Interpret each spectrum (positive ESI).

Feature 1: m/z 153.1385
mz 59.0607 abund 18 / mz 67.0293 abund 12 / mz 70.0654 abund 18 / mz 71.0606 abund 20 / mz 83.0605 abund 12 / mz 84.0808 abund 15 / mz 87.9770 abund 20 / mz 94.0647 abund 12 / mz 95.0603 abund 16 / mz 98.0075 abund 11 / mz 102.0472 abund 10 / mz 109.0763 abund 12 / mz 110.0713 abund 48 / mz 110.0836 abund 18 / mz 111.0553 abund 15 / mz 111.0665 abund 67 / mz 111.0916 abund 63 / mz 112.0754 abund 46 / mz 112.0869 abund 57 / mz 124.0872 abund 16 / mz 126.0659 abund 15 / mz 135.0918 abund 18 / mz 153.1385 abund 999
The ion is C9H17N2+. This scan alone may not settle the call. RT 820 s.

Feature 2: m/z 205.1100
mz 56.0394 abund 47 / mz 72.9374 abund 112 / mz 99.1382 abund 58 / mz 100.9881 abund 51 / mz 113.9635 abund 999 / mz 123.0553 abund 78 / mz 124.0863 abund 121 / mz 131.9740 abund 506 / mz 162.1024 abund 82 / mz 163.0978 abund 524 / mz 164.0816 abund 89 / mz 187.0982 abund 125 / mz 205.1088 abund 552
Fragments with one fitting formula: 163.0978 C8H11N4+, 162.1024 C9H12N3+, 123.0553 C6H7N2O+. No confident formula. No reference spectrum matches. RT 777 s.

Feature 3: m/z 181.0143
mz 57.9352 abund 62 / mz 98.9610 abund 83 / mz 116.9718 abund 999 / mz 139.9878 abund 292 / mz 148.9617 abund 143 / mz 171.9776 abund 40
Reads as inorganic or metal-containing ion. Estimated probability 0.80. RT 815 s.

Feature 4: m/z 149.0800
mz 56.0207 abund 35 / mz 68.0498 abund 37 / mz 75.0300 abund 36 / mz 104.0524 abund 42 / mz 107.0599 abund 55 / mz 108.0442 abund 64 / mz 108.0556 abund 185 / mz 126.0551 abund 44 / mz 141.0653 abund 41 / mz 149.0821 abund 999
Fragments with one fitting formula: 107.0599 C6H7N2+, 68.0498 C4H6N+. No confident formula. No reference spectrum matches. RT 773 s.

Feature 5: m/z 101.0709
mz 58.0656 abund 37 / mz 59.0608 abund 999 [C2H7N2+ (C2H2O lost)] / mz 60.0448 abund 178 [C2H6NO+ (C2H3N lost)] / mz 101.0708 abund 42 [C4H9N2O+ (precursor)]
C4H9N2O+; most likely C4H8N2O as [M+H]+. No structure assigned. Likely class: Carboxylic acids and derivatives. Estimated probability 0.82. RT 813 s.
Structure candidates for C4H8N2O [M+H]+, most likely first: N-(1-aminoethylidene)acetamide, CC(=O)N=C(C)N 0.11; N-(methyliminomethyl)acetamide, CN=CNC(C)=O 0.05; other 0.84

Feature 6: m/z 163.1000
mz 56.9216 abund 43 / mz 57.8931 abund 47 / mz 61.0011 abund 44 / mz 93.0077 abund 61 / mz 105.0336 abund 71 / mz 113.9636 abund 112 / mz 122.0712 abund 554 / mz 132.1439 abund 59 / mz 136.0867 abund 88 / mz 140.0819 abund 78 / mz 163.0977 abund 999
No confident formula. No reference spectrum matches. RT 775 s.

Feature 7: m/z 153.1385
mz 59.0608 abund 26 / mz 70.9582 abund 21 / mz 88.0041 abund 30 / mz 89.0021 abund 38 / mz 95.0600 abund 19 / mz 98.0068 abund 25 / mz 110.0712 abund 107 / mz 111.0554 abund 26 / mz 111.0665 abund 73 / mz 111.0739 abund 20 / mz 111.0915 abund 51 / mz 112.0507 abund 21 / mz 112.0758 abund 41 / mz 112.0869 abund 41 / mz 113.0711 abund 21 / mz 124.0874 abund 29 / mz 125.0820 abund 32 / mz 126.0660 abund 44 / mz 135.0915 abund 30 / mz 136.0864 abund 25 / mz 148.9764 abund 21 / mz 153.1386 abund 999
Best ion formula, uncertain: C9H17N2+. This scan alone may not settle the call. RT 789 s.

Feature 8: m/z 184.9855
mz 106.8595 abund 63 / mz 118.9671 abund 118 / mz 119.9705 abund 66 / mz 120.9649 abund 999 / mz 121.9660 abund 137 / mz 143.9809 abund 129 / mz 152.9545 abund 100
Reads as inorganic or metal-containing ion. Estimated probability 0.80. RT 813 s.

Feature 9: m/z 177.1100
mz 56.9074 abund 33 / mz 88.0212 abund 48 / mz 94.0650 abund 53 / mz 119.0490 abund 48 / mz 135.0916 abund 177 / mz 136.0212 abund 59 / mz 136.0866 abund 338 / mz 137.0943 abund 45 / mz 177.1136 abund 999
Fragments with one fitting formula: 94.0650 C6H8N+. No confident formula. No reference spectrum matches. RT 810 s.

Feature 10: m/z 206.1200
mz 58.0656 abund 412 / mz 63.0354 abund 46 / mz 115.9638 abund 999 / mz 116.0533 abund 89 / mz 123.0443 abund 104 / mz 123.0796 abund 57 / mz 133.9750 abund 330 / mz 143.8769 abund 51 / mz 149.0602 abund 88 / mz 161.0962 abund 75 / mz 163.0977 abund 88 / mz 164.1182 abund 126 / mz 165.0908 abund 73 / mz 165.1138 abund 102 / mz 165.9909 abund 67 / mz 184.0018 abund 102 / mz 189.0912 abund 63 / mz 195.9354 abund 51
Fragments with one fitting formula: 58.0656 C3H8N+. No confident formula. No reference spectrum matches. RT 808 s.

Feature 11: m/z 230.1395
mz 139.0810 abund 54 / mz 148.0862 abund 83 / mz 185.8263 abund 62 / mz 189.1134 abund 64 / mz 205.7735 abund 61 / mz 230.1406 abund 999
Best ion formula, uncertain: C12H16N5+. RT 775 s.

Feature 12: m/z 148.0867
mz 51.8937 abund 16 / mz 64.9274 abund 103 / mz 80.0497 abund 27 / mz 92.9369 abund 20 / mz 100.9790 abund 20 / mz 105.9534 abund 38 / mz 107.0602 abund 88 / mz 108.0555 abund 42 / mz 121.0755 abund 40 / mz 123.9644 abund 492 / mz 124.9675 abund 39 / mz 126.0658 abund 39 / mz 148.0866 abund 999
C8H10N3+; most likely C8H9N3 as [M+H]+. No structure assigned. RT 781 s.

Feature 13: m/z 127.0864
mz 56.0498 abund 64 [C3H6N+ (C3H5NO lost)] / mz 57.9353 abund 88 / mz 58.0655 abund 165 [C3H8N+ (C3H3NO lost)] / mz 59.0608 abund 930 [C2H7N2+ (C4H4O lost)] / mz 59.9305 abund 67 / mz 68.0497 abund 92 [C4H6N+ (C2H5NO lost)] / mz 69.0339 abund 296 [C4H5O+ (C2H6N2 lost)] / mz 82.0654 abund 146 [C5H8N+ (CH3NO lost)] / mz 84.0444 abund 116 [C4H6NO+ (C2H5N lost)] / mz 85.0760 abund 443 [C4H9N2+ (C2H2O lost)] / mz 86.0348 abund 96 / mz 86.0602 abund 123 [C4H8NO+ (C2H3N lost)] / mz 86.0962 abund 86 / mz 99.0917 abund 91 [C5H11N2+ (CO lost)] / mz 101.0436 abund 63 / mz 116.9719 abund 126 / mz 127.0866 abund 999 [C6H11N2O+ (precursor)]
C6H11N2O+; most likely C6H10N2O as [M+H]+. No structure assigned. Estimated probability 0.90. RT 785 s.
Structure candidates for C6H10N2O [M+H]+, most likely first: 2,4-dimethyl-4,5-dihydro-1H-pyrimidin-6-one, CC1=NC(C)CC(=O)N1 0.27; 2-methyl-1,4,5,6-tetrahydro-1,3-diazepin-7-one, CC1=NCCCC(=O)N1 0.06; other 0.67

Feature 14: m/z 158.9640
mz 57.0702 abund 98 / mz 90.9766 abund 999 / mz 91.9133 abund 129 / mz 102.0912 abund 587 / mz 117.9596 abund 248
Reads as inorganic or metal-containing ion. Estimated probability 0.65. RT 794 s.

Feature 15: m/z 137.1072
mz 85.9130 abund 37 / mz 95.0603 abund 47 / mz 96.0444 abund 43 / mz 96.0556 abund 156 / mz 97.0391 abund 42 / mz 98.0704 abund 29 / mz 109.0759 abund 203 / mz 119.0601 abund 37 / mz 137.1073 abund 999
The ion is C8H13N2+. RT 779 s.

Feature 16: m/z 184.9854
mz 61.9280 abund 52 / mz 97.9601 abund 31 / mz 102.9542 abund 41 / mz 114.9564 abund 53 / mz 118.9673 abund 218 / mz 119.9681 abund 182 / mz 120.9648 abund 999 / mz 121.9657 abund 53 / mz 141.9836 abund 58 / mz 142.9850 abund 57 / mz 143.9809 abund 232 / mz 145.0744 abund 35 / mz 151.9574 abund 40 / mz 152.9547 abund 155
Reads as inorganic or metal-containing ion. Estimated probability 0.80. RT 783 s.

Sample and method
Mass spectrometer: Q Exactive
Study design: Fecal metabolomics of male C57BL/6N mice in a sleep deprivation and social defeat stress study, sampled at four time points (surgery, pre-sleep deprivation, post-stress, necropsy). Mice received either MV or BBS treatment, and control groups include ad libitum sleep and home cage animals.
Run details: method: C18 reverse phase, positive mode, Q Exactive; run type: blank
Data set: ONR Primary - Stool
